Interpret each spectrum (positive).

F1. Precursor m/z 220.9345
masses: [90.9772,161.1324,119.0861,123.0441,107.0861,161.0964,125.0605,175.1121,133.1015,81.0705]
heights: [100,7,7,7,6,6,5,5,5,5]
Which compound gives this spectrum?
Unknown. It comes off at 8.6 min.

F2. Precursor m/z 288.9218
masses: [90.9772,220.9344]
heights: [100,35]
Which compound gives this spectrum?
Likely inorganic or metal-containing ion. A better scan would help confirm this. (p = 0.78). It comes off at 8.6 min.

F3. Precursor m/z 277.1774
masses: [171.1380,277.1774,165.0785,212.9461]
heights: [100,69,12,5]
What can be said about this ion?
Best ion formula, uncertain: C15H26NaO3+. Another ion of the same compound would help confirm this. (p = 0.89). It comes off at 8.6 min.
Peak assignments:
  171.1380 C10H19O2+ (loss of C5H7NaO)
  277.1774 C15H26NaO3+ (precursor)

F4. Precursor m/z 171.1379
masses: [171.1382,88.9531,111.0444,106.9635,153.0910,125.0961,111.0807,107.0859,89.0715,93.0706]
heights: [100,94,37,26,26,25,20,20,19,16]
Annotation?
C10H19O2+; most likely C10H18O2 as [M+H]+. No structure assigned. It comes off at 8.6 min.

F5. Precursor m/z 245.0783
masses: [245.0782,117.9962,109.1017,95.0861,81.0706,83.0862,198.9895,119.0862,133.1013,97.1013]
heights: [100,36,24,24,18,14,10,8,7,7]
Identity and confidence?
Best ion formula, uncertain: C12H14NaO4+. A better scan would help confirm this. (p = 0.82). It comes off at 8.8 min.
Peak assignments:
  81.0706 C6H9+ (loss of C6H5NaO4)
  83.0862 C6H11+ (loss of C6H3NaO4)
  95.0861 C7H11+ (loss of C5H3NaO4)
  109.1017 C8H13+ (loss of C4HNaO4)
  119.0862 C9H11+ (loss of C3H3NaO4)
  133.1013 C10H13+ (loss of C2HNaO4)
  245.0782 C12H14NaO4+ (precursor)

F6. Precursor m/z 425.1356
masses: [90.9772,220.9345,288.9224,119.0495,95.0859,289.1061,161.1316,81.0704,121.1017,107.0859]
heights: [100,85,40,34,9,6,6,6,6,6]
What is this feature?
Small ions: 121.1017 C9H13+, 107.0859 C8H11+, 95.0859 C7H11+, 81.0704 C6H9+. It comes off at 8.9 min.

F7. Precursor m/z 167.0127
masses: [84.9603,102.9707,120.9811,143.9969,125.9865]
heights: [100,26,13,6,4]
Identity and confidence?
Likely inorganic or metal-containing ion. (p = 0.80). It comes off at 8.9 min.

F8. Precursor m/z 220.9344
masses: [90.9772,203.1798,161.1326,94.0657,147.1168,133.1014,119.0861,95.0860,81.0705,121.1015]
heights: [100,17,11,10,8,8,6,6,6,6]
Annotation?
Unknown. It comes off at 8.9 min.

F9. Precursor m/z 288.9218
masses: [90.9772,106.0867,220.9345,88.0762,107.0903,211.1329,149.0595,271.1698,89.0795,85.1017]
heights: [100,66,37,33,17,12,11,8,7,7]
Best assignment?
Likely inorganic or metal-containing ion. A better scan would help confirm this. (p = 0.78). It comes off at 9.0 min.

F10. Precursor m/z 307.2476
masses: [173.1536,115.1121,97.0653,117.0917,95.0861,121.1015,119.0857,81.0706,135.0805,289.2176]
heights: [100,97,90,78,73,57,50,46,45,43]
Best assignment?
Best ion formula, uncertain: C16H35O5+. (p = 0.58). It comes off at 9.0 min.
Peak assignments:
  81.0706 C6H9+
  95.0861 C7H11+
  97.0653 C6H9O+
  115.1121 C7H15O+ (loss of C9H20O4)
  117.0917 C6H13O2+ (loss of C10H22O3)
  119.0857 C9H11+ (loss of C7H24O5)
  121.1015 C9H13+ (loss of C7H22O5)
  135.0805 C9H11O+ (loss of C7H24O4)
  173.1536 C10H21O2+ (loss of C6H14O3)
Structure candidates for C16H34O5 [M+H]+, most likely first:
  5-(4-hydroxybutyl)-6-(2-hydroxyethyl)decane-1,5,10-triol, OCCCCC(CCO)C(O)(CCCCO)CCCCO: 0.21
  5,6-bis(3-hydroxypropyl)decane-1,5,10-triol, OCCCCC(CCCO)C(O)(CCCO)CCCCO: 0.14
  2-[2-[2-(2-butoxypropoxy)propoxy]propoxy]propan-1-ol, CCCCOC(C)COC(C)COC(C)COC(C)CO: 0.04
  something else: 0.61

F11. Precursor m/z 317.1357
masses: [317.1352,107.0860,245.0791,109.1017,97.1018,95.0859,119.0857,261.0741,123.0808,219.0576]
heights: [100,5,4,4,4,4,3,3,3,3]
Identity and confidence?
Best ion formula, uncertain: C16H22NaO5+. (p = 0.79). It comes off at 9.2 min.
Peak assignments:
  95.0859 C7H11+
  97.1018 C7H13+
  107.0860 C8H11+
  109.1017 C8H13+
  119.0857 C9H11+ (loss of C7H11NaO5)
  123.0808 C8H11O+ (loss of C8H11NaO4)
  245.0791 C12H14NaO4+ (loss of C4H8O)
  261.0741 C12H14NaO5+ (loss of C4H8)
  317.1352 C16H22NaO5+ (precursor)

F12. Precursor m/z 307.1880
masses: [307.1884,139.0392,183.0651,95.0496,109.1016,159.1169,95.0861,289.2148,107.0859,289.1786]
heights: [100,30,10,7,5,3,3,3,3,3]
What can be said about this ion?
C16H28NaO4+; most likely C16H28O4 as [M+Na]+. No structure assigned. Another ion of the same compound would help confirm this. (p = 0.70). It comes off at 9.2 min.
Peak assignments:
  95.0496 C6H7O+
  95.0861 C7H11+
  107.0859 C8H11+
  109.1016 C8H13+ (loss of C8H15NaO4)
  139.0392 C7H7O3+ (loss of C9H21NaO)
  159.1169 C12H15+ (loss of C4H13NaO4)
  289.1786 C16H26NaO3+ (loss of H2O)
  307.1884 C16H28NaO4+ (precursor)

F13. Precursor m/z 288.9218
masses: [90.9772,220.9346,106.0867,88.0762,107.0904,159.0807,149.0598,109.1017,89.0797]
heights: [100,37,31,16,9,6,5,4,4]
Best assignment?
Likely inorganic or metal-containing ion. (p = 0.80). It comes off at 9.3 min.

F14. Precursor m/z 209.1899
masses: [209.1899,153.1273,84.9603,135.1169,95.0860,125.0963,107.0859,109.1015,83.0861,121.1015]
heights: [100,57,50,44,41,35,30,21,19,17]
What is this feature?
The ion is C14H25O+. (p = 1.00). It comes off at 9.4 min.
Peak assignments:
  83.0861 C6H11+ (loss of C8H14O)
  95.0860 C7H11+ (loss of C7H14O)
  107.0859 C8H11+ (loss of C6H14O)
  109.1015 C8H13+ (loss of C6H12O)
  121.1015 C9H13+ (loss of C5H12O)
  125.0963 C8H13O+ (loss of C6H12)
  135.1169 C10H15+ (loss of C4H10O)
  153.1273 C10H17O+ (loss of C4H8)
  209.1899 C14H25O+ (precursor)
Structure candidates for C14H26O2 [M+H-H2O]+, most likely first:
  2,4,7,9-Tetramethyl-5-decyne-4,7-diol, CC(C)CC(C)(O)C#CC(C)(O)CC(C)C: 0.30
  something else: 0.70

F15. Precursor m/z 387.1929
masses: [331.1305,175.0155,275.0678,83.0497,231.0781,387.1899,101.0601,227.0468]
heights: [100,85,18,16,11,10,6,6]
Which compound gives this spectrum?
Best ion formula, uncertain: C21H32KO4+. Another ion of the same compound would help confirm this. (p = 0.90). It comes off at 9.5 min.
Peak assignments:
  83.0497 C5H7O+
  101.0601 C5H9O2+
  175.0155 C8H8KO2+
  227.0468 C12H12KO2+ (loss of C9H20O2)
  231.0781 C12H16KO2+ (loss of C9H16O2)
  331.1305 C17H24KO4+ (loss of C4H8)
  387.1899 C21H32KO4+ (precursor)

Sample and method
Study organism: Lingulodinium
Instrument: Q Exactive
Material: sea spray aerosol (PPL extracted)
Setting: coastal pier, red tide bloom
Method: positive mode
Study: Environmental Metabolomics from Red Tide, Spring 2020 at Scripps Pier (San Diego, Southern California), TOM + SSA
